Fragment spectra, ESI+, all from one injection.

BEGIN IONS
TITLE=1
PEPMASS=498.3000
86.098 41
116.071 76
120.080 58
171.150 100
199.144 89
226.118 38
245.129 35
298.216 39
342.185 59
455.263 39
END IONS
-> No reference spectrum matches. Candidate ion formulas, none certain: C25H44N3O5S+ 0.10. Small ions: 171.150 C9H19N2O+, 120.080 C8H10N+, 116.071 C5H10NO2+. It comes off at 3.2 min.

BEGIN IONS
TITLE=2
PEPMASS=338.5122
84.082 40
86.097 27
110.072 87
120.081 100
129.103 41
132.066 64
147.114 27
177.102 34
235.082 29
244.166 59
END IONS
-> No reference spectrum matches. No confident formula. Small ions: 132.066 C5H10NO3+, 129.103 C6H13N2O+, 120.081 C8H10N+, 86.097 C5H12N+, 84.082 C5H10N+. It comes off at 2.3 min.

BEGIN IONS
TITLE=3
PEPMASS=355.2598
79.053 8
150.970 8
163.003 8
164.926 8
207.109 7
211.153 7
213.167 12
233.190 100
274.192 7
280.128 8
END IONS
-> Ion formula probably C19H35N2O4+. Estimated probability 0.66. It comes off at 4.1 min.
Annotated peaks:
  79.053 = C6H7+
  233.190 = C16H25O+

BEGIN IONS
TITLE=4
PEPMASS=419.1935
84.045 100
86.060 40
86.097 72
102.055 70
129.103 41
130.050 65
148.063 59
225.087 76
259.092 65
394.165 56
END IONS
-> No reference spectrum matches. No confident formula. Small ions: 130.050 C5H8NO3+, 129.103 C6H13N2O+, 102.055 C4H8NO2+, 86.097 C5H12N+, 86.060 C4H8NO+. It comes off at 1.5 min.

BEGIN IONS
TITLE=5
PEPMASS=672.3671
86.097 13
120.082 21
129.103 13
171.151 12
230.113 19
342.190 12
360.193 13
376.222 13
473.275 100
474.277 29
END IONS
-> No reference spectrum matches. No confident formula. Small ions: 129.103 C6H13N2O+, 86.097 C5H12N+. It comes off at 3.3 min.

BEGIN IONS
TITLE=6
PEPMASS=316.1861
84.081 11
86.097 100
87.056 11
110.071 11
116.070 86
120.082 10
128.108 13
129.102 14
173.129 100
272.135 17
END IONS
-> [M+H]+ of C14H25N3O5; a weak lead is Leu-Ser-Pro, CC(C)CC(N)C(=O)NC(CO)C(=O)N1CCCC1C(=O)O or something close to it. This scan alone may not settle the call. Estimated probability 0.50. It comes off at 2.3 min.
Annotated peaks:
  84.081 = C5H10N+
  86.097 = C5H12N+
  87.056 = C3H7N2O+
  110.071 = C5H8N3+
  116.070 = C5H10NO2+
  128.108 = C7H14NO+
  129.102 = C6H13N2O+
  173.129 = C8H17N2O2+
  272.135 = C12H20N2O5+•
Possible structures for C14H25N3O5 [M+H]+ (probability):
  Leu-Ser-Pro, CC(C)CC(N)C(=O)NC(CO)C(=O)N1CCCC1C(=O)O 7%
  Ser-Ile-Pro, CCC(C)C(NC(=O)C(N)CO)C(=O)N1CCCC1C(=O)O 7%
  Ser-Leu-Pro, CC(C)CC(NC(=O)C(N)CO)C(=O)N1CCCC1C(=O)O 6%
  none of these 80%

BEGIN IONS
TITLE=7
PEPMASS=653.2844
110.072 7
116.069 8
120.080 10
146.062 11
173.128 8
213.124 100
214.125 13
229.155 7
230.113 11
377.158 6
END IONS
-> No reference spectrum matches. No confident formula. Small ions: 120.080 C8H10N+. It comes off at 3.1 min.

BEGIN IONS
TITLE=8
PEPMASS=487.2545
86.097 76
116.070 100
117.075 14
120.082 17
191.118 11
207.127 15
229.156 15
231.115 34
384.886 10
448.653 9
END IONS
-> Ion formula probably C25H35N4O6+. Estimated probability 0.56. It comes off at 3.2 min.
Annotated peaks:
  86.097 = C5H12N+
  116.070 = C5H10NO2+
  191.118 = C11H15N2O+
  229.156 = C14H19N3+•
Possible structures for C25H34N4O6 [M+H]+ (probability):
  CCC(C)C(NC(=O)C(Cc1ccccc1)NC(=O)C1CCC(=O)N1)C(=O)N1CCCC1C(=O)O (in silico) 11%
  none of these 89%

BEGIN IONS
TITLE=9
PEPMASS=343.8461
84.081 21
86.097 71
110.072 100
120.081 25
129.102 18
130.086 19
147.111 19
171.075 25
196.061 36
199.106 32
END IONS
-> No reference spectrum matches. No confident formula. Small ions: 120.081 C8H10N+, 86.097 C5H12N+, 84.081 C5H10N+. It comes off at 1.8 min.

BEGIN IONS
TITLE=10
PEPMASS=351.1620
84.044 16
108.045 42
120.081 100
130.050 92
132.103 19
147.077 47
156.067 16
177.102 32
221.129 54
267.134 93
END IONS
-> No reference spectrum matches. No confident formula. Small ions: 132.103 C6H14NO2+, 130.050 C5H8NO3+, 120.081 C8H10N+, 108.045 C6H6NO+, 84.044 C4H6NO+. It comes off at 1.5 min.

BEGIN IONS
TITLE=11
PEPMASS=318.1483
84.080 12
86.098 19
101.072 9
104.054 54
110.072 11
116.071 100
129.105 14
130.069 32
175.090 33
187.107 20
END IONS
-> [M+H]+ of C13H23N3O4S; a weak lead is Met-Ala-Pro, CSCCC(N)C(=O)NC(C)C(=O)N1CCCC1C(=O)O or something close to it. Estimated probability 0.59. It comes off at 1.5 min.
Annotated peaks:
  84.080 = C5H10N+
  101.072 = C4H9N2O+
  104.054 = C4H10NS+
  110.072 = C5H8N3+
  116.071 = C5H10NO2+
  130.069 = C6H12NS+
  175.090 = C7H15N2OS+
  187.107 = C8H15N2O3+
Possible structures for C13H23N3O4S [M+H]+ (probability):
  Met-Ala-Pro, CSCCC(N)C(=O)NC(C)C(=O)N1CCCC1C(=O)O 59%
  none of these 41%

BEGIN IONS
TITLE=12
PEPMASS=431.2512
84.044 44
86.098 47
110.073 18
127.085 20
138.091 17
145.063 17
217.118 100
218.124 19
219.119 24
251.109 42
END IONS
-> C19H35N4O7+; most likely C19H34N4O7 as [M+H]+. No structure assigned. Class: Polypeptides. This scan alone may not settle the call. Estimated probability 0.86. It comes off at 1.5 min.
Annotated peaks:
  84.044 = C4H6NO+
  138.091 = C8H12NO+
  145.063 = C8H7N3+•
  217.118 = C9H17N2O4+
Possible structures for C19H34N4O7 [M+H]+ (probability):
  CC(C)CC(N)C(=O)NC(C(=O)N1CCCC1C(=O)NC(C(=O)O)C(C)O)C(C)O (in silico) 6%
  CCC(C)C(N)C(=O)NC(C(=O)N1CCCC1C(=O)NC(C(=O)O)C(C)O)C(C)O (in silico) 5%
  none of these 89%

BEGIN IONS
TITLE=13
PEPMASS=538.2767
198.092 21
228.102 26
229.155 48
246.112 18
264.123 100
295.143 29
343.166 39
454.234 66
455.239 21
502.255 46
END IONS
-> Ion formula probably C26H40N3O9+. Estimated probability 0.57. It comes off at 2.6 min.
Annotated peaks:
  198.092 = C13H12NO+
  228.102 = C14H14NO2+
  229.155 = C11H21N2O3+
  246.112 = C14H16NO3+
  264.123 = C14H18NO4+
  295.143 = C18H19N2O2+
  343.166 = C19H23N2O4+
  454.234 = C25H32N3O5+ (CH8O4 lost)
  502.255 = C26H36N3O7+ (2 H2O lost)
Possible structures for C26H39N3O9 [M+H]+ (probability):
  CC(C)CC(NC(=O)C1CCCN1C(=O)C(Cc1ccccc1)NCC(=O)C(O)C(O)C(O)CO)C(=O)O (in silico) 6%
  CCC(C)C(NC(=O)C1CCCN1C(=O)C(Cc1ccccc1)NCC(=O)C(O)C(O)C(O)CO)C(=O)O (in silico) 6%
  none of these 88%

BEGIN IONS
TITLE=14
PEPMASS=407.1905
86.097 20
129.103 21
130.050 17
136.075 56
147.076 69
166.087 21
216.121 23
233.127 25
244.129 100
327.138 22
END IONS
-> Ion formula probably C19H27N4O6+. This scan alone may not settle the call. Estimated probability 0.73. It comes off at 1.4 min.
Annotated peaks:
  86.097 = C5H12N+
  130.050 = C5H8NO3+
  136.075 = C8H10NO+
  147.076 = C5H11N2O3+
  166.087 = C9H12NO2+
  233.127 = C13H17N2O2+
  244.129 = C10H18N3O4+
Possible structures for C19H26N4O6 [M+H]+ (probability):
  Tyr-Pro-Gln, NC(=O)CCC(NC(=O)C1CCCN1C(=O)C(N)Cc1ccc(O)cc1)C(=O)O 20%
  CC(NC(=O)C1CCCN1C(=O)C(N)Cc1ccc(O)cc1)C(=O)NCC(=O)O (in silico) 3%
  none of these 77%

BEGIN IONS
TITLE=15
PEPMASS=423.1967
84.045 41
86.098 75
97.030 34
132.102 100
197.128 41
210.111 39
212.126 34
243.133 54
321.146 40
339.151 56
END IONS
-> C17H31N2O10+; most likely C17H30N2O10 as [M+H]+. No structure assigned. Class: Carboxylic acids and derivatives. This scan alone may not settle the call. Estimated probability 0.83. It comes off at 1.5 min.
Annotated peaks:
  84.045 = C4H6NO+
  132.102 = C6H14NO2+
  197.128 = C10H17N2O2+
  243.133 = C11H19N2O4+
  321.146 = C16H21N2O5+

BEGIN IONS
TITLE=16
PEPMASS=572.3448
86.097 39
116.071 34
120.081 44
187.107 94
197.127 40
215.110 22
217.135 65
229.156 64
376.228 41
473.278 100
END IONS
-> Ion formula probably C30H46N5O6+. Estimated probability 0.55. It comes off at 3.0 min.
Annotated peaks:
  86.097 = C5H12N+
  116.071 = C5H10NO2+
  120.081 = C8H10N+
  187.107 = C8H15N2O3+
  197.127 = C8H15N5O+•
  217.135 = C13H17N2O+
  229.156 = C11H21N2O3+
  376.228 = C25H30NO2+
  473.278 = C25H37N4O5+ (C5H9NO lost)

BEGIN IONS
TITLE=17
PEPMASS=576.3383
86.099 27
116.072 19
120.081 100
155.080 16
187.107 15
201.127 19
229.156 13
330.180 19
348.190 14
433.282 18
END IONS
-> Ion formula probably C29H46N5O7+. Estimated probability 0.57. It comes off at 3.0 min.
Annotated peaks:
  120.081 = C8H10N+
  155.080 = C5H9N5O+•
  187.107 = C8H15N2O3+
  201.127 = C14H17O+
  229.156 = C11H21N2O3+
  330.180 = C18H24N3O3+
  348.190 = C18H26N3O4+
  433.282 = C23H37N4O4+

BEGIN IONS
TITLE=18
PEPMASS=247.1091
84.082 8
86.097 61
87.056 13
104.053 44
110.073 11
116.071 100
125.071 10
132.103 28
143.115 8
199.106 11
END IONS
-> Ion formula probably C13H15N2O3+. This scan alone may not settle the call. It comes off at 1.5 min.

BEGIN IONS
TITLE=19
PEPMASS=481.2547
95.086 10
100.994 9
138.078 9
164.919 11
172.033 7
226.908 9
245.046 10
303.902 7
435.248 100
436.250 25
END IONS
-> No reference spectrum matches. No confident formula. Losses from the precursor: CH2O2 to 435.248. Small ions: 95.086 C7H11+. It comes off at 5.7 min.

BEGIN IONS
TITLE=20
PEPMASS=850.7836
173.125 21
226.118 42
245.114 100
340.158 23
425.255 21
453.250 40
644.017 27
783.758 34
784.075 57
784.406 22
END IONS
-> Ion formula probably C53H104NO6+. This scan alone may not settle the call. Some main peaks are unassigned, so the spectrum may be mixed. It comes off at 3.5 min.

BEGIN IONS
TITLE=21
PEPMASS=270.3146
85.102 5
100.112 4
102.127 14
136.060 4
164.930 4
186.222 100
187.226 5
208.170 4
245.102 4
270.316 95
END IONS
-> Composition C18H40N+; not identified further. This scan alone may not settle the call. Estimated probability 0.97. It comes off at 5.2 min.
Annotated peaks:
  100.112 = C6H14N+
  102.127 = C6H16N+
  186.222 = C12H28N+ (C6H12 lost)
  270.316 = C18H40N+ precursor

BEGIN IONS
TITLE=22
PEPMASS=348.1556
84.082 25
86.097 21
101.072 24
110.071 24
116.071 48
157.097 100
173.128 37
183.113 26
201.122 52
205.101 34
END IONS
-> Ion formula probably C17H22N3O5+. Estimated probability 0.53. It comes off at 2.1 min.
Annotated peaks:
  110.071 = C5H8N3+
  116.071 = C5H10NO2+
  157.097 = C7H13N2O2+
  173.128 = C8H17N2O2+
  183.113 = C9H15N2O2+
  201.122 = C9H17N2O3+
  205.101 = C16H13+

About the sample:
Source: Parabacteroides merdae
Acquired on: maXis
Study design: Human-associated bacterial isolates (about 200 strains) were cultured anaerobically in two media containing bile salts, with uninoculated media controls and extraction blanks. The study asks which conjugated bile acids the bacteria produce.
Run details: time: 72 h anaerobic incubation; medium: reinforced clostridial medium with bile salts; material: bacterial culture; method: polar C18 reverse phase, positive ESI, maXis Q-ToF; extract: methanol; strain: Parabacteroides merdae CL03T12C32
Dataset: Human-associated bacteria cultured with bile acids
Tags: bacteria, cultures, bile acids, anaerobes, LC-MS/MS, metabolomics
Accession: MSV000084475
